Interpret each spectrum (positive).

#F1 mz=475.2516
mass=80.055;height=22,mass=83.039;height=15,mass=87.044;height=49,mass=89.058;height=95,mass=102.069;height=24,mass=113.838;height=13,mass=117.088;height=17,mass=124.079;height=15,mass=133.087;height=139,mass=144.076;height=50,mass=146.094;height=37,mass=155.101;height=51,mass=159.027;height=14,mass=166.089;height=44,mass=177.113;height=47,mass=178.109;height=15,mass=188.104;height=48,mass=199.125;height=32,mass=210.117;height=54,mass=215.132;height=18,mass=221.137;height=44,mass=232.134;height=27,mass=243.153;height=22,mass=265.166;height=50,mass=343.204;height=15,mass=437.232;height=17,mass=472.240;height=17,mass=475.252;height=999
Ion formula probably C21H40NaO10+. This ion alone may not settle the call. Observed at 3.7 min.

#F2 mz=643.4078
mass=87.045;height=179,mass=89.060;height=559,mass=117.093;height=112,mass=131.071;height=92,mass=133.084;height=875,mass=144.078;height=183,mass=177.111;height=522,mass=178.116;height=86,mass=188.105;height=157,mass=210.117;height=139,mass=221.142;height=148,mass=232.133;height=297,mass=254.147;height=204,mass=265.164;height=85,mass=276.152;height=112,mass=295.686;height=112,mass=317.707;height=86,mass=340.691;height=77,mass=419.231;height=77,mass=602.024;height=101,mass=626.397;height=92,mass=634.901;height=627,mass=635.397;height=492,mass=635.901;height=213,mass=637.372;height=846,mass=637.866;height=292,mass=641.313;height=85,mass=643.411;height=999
By mass alone: 89.060 C4H9O2+, 87.045 C4H7O2+. Possible markers: 89.060 (polyethylene glycol unit). No confident formula. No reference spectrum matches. Observed at 3.6 min.

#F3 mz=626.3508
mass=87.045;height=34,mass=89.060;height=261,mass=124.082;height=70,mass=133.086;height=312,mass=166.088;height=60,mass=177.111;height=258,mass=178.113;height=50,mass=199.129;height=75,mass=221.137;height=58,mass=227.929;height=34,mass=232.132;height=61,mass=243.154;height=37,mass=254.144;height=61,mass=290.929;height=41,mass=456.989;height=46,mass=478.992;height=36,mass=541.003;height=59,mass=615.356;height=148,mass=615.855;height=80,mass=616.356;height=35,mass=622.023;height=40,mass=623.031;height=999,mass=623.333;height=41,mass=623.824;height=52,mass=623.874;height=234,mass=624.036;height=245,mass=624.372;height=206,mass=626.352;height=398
Ion formula probably C30H53NNaO11+. This ion alone may not settle the call. Much of the strong signal is not assigned to this ion. Observed at 3.6 min.

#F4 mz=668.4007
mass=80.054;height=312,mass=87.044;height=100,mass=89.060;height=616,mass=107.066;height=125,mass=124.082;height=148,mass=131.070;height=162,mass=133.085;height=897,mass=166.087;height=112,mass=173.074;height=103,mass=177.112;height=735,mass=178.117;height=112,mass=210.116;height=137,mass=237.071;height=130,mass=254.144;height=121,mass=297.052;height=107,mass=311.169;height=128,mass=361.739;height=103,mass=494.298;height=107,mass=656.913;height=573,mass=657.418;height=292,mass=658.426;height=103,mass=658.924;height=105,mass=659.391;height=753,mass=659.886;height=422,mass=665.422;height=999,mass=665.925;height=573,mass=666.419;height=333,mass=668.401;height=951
By mass alone: 166.087 C9H12NO2+, 89.060 C4H9O2+, 87.044 C4H7O2+. Possible markers: 89.060 (polyethylene glycol unit). No confident formula. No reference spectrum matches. Observed at 3.7 min.

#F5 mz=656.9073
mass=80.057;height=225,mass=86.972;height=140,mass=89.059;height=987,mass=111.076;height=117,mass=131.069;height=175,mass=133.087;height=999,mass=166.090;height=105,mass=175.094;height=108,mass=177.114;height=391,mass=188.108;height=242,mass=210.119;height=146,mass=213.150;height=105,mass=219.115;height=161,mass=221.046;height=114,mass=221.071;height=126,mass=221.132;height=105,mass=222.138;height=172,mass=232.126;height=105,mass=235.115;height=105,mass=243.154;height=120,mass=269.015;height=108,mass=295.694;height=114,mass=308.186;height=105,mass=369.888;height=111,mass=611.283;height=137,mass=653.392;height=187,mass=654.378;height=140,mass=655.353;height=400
By mass alone: 133.087 C6H13O3+, 89.059 C4H9O2+. Possible markers: 133.087 (polyethylene glycol unit), 89.059 (polyethylene glycol unit). No confident formula. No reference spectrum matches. Observed at 3.7 min.

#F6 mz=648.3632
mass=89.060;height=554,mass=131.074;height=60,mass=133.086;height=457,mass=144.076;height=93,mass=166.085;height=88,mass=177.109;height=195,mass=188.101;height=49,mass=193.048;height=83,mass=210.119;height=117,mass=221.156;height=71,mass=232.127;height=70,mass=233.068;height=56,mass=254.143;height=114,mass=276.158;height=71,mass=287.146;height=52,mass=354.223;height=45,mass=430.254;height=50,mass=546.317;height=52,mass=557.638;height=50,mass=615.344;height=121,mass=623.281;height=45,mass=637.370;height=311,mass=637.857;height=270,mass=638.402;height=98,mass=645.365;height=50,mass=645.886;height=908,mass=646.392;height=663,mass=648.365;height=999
By mass alone: 133.086 C6H13O3+, 89.060 C4H9O2+. Possible markers: 133.086 (polyethylene glycol unit), 89.060 (polyethylene glycol unit). No confident formula. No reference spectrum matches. Observed at 3.6 min.

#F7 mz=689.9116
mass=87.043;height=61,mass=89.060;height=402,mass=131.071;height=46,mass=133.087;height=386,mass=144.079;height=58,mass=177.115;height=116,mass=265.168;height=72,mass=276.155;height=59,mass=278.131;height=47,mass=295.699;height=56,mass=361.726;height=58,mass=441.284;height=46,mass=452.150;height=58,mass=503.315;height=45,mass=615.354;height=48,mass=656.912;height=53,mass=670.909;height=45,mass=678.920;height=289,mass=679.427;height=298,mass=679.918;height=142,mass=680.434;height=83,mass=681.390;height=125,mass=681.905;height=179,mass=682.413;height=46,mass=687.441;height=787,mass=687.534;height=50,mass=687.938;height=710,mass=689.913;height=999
By mass alone: 89.060 C4H9O2+, 87.043 C4H7O2+. Possible markers: 89.060 (polyethylene glycol unit). No confident formula. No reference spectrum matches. Observed at 3.7 min.

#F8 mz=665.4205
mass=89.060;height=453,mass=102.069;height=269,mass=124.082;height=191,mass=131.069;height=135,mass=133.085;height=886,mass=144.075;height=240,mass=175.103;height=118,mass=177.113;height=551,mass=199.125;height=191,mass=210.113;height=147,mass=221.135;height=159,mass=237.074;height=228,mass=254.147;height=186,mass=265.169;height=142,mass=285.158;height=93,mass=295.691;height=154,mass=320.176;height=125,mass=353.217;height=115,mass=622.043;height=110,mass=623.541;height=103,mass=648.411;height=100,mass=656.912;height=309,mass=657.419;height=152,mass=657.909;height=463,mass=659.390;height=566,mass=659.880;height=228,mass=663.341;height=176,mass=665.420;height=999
Ion formula probably C32H66KO11+. This scan alone may not settle the call. Observed at 3.7 min.

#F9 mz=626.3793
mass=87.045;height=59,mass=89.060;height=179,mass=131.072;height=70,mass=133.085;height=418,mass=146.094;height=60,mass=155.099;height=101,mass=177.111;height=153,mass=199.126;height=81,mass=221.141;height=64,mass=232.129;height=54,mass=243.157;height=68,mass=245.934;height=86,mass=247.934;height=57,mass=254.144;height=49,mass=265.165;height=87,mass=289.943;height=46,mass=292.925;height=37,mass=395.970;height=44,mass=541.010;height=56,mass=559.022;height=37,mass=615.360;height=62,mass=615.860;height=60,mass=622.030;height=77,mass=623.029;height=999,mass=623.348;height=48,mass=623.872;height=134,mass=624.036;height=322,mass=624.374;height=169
By mass alone: 89.060 C4H9O2+, 87.045 C4H7O2+. Possible markers: 89.060 (polyethylene glycol unit). No confident formula. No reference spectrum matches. Observed at 3.6 min.

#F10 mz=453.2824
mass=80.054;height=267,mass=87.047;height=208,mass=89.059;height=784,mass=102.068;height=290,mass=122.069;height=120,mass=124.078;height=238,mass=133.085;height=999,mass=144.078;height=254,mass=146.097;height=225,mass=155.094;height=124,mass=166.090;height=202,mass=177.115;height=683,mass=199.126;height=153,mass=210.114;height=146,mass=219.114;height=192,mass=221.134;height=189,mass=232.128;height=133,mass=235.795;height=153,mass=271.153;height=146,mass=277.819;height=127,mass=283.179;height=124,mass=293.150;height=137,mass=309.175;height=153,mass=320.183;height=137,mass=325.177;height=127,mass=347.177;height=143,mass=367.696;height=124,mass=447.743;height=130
By mass alone: 146.097 C10H12N+, 89.059 C4H9O2+. Possible markers: 89.059 (polyethylene glycol unit). No confident formula. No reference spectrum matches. Observed at 3.7 min.

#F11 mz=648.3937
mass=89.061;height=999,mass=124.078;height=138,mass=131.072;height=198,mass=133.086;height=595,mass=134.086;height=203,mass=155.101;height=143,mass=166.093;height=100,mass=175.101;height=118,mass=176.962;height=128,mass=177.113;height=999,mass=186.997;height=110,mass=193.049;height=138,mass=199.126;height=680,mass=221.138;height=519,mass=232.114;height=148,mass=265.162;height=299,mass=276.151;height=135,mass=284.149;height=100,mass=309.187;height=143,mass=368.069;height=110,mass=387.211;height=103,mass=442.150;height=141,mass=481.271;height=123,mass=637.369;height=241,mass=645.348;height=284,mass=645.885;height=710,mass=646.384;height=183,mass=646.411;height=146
Ion formula probably C32H58NO12+. This scan alone may not settle the call. Observed at 3.7 min.

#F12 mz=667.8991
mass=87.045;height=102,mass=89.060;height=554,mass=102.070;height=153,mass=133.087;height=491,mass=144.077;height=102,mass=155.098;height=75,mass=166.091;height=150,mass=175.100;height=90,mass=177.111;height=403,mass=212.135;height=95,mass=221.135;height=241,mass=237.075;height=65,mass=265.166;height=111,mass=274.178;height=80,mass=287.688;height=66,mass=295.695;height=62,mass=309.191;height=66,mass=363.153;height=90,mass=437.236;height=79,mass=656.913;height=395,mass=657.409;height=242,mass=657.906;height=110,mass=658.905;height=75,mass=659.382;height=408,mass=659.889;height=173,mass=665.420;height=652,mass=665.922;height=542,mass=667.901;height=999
By mass alone: 89.060 C4H9O2+, 87.045 C4H7O2+. Possible markers: 89.060 (polyethylene glycol unit). No confident formula. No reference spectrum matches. Observed at 3.7 min.

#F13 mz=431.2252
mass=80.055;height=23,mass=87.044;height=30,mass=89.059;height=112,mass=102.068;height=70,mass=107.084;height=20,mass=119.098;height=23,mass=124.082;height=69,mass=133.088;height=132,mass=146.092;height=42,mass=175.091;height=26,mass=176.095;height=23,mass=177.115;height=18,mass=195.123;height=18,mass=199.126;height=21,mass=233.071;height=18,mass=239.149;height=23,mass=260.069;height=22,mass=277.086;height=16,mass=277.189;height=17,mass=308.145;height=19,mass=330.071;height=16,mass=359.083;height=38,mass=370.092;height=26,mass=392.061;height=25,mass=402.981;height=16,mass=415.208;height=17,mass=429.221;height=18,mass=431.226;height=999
Ion formula probably C19H36NaO9+. This ion alone may not settle the call. Observed at 3.7 min.

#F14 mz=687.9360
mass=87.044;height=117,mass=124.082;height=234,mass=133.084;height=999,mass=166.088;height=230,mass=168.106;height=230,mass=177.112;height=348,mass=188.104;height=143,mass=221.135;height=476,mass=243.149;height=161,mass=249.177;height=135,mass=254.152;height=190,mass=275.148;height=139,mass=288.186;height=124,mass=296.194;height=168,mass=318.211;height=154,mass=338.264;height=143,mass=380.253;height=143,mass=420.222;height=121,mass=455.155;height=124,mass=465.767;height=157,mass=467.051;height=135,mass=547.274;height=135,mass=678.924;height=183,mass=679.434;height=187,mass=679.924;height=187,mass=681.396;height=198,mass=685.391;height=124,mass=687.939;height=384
By mass alone: 87.044 C4H7O2+. No confident formula. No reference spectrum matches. Observed at 3.7 min.

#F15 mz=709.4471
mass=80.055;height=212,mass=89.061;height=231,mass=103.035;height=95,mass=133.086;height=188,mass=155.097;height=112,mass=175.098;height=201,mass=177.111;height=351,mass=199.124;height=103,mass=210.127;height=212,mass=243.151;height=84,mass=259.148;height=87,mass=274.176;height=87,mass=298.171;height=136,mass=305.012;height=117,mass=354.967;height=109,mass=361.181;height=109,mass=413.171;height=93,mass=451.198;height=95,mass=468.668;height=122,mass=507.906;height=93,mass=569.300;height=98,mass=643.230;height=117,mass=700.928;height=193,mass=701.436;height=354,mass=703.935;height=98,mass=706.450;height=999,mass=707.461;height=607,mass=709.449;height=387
Ion formula probably C34H65N2O13+. This ion alone may not settle the call. Much of the strong signal is not assigned to this ion. Observed at 3.7 min.

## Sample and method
Sample origin: Homo sapiens
Mass spectrometer: maXis
Study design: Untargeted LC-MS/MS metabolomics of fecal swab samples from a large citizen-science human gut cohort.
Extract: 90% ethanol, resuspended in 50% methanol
Material: feces
Dataset: AmericanGut3K dataset
